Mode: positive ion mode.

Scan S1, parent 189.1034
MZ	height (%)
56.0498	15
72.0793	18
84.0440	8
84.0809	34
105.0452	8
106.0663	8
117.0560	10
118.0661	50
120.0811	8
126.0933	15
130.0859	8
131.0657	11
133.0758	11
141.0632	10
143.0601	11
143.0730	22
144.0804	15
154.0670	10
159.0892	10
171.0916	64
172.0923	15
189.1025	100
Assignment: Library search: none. No formula scored well. Losses from the precursor: H2O + NH3 to 154.0670. Low-mass fragments fit 171.0916 C11H11N2+, 144.0804 C10H10N+, 143.0601 C9H7N2+, 133.0758 C8H9N2+, 120.0811 C8H10N+, 105.0452 C6H5N2+, 84.0440 C4H6NO+, 56.0498 C3H6N+. Observed at 1.5 min.

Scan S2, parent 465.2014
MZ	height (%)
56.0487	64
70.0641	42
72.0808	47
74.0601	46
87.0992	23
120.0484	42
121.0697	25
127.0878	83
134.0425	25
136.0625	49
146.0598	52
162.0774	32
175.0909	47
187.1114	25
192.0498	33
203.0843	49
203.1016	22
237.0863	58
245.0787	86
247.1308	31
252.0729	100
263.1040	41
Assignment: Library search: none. No formula scored well. Low-mass fragments fit 74.0601 C3H8NO+, 72.0808 C4H10N+. Observed at 2.2 min.

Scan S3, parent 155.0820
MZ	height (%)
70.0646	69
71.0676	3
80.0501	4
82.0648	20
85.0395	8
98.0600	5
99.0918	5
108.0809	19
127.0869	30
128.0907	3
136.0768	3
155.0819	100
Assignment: Likely Cyclo-prolylglycine, O=C1NCC(=O)N2CCCC12 or a close isomer (C7H10N2O2, [M+H]+). Confidence 0.86. Observed at 2.7 min.
Structure candidates for C7H10N2O2 [M+H]+, most likely first: Cyclo-prolylglycine, O=C1NCC(=O)N2CCCC12: 86% | something else: 14%
Fragment ions: 70.0646 C4H8N+ (loss of C3H3NO2) | 80.0501 C5H6N+ (loss of C2H5NO2) | 82.0648 C5H8N+ (loss of C2H3NO2) | 85.0395 C3H5N2O+ (loss of C4H6O) | 98.0600 C5H8NO+ (loss of C2H3NO) | 99.0918 C5H11N2+ (loss of C2O2) | 127.0869 C6H11N2O+ (loss of CO) | 155.0819 C7H11N2O2+ (precursor)

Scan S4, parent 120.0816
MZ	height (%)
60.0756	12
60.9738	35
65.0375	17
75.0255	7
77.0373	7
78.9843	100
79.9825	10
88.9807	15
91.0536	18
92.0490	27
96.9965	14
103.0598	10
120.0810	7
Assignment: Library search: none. No formula scored well. Low-mass fragments fit 92.0490 C6H6N+, 91.0536 C7H7+. Possible markers: 91.0536 (benzyl or tropylium). Observed at 3.1 min.

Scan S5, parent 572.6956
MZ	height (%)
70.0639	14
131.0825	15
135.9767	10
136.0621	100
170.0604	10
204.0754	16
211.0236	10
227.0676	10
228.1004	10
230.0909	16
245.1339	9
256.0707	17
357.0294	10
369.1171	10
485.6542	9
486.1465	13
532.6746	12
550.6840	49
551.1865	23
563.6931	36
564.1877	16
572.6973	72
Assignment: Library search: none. No formula scored well. Low-mass fragments fit 136.0621 C5H6N5+. Possible markers: 136.0621 (protonated adenine). Observed at 3.3 min.

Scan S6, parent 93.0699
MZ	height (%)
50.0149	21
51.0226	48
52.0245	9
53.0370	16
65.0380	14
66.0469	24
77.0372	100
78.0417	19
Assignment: Composition C7H9+; not identified further. A better scan would help confirm this. Observed at 3.7 min.

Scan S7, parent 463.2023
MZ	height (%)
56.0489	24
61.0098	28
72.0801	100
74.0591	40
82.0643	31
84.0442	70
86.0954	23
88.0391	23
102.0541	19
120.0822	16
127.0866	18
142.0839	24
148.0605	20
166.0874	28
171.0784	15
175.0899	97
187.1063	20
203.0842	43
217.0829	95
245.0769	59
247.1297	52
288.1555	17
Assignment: Likely formula C18H30N4O10 ([M+H]+, ion C18H31N4O10+). Confidence 0.90. Observed at 3.8 min.
Fragment ions: 56.0489 C3H6N+ | 72.0801 C4H10N+ | 82.0643 C5H8N+ | 84.0442 C4H6NO+ | 88.0391 C3H6NO2+ | 127.0866 C6H11N2O+ | 148.0605 C5H10NO4+ | 166.0874 C9H12NO2+ | 217.0829 C8H13N2O5+ | 245.0769 C9H13N2O6+ | 247.1297 C10H19N2O5+ | 288.1555 C12H22N3O5+ (loss of C6H9NO5)

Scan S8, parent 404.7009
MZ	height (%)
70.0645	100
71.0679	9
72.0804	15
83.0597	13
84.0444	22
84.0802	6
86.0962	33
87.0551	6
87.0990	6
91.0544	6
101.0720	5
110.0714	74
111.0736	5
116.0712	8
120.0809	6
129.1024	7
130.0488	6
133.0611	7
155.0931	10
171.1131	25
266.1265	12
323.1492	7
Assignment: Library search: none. No formula scored well. Low-mass fragments fit 171.1131 C8H15N2O2+, 155.0931 C6H11N4O+, 129.1024 C6H13N2O+, 120.0809 C8H10N+, 116.0712 C5H10NO2+, 110.0714 C5H8N3+, 91.0544 C7H7+, 87.0551 C3H7N2O+, 86.0962 C5H12N+, 84.0802 C5H10N+, 84.0444 C4H6NO+, 72.0804 C4H10N+, 70.0645 C4H8N+. Possible markers: 110.0714 (histidine immonium), 86.0962 (leucine or isoleucine immonium), 84.0444 (glutamate or glutamine fragment). Observed at 6.4 min.

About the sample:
Species: Pseudomonas aeruginosa
Mass spectrometer: timsTOF Pro
Preparation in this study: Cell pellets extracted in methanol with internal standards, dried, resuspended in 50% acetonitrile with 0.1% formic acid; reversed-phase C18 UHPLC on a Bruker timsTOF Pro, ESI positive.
Time: grown to OD600 about 2
Method: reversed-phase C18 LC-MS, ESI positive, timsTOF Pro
Material: bacterial cell pellet
Extract: methanol
Strain: isolate Psae1837
Medium: LB medium
Project: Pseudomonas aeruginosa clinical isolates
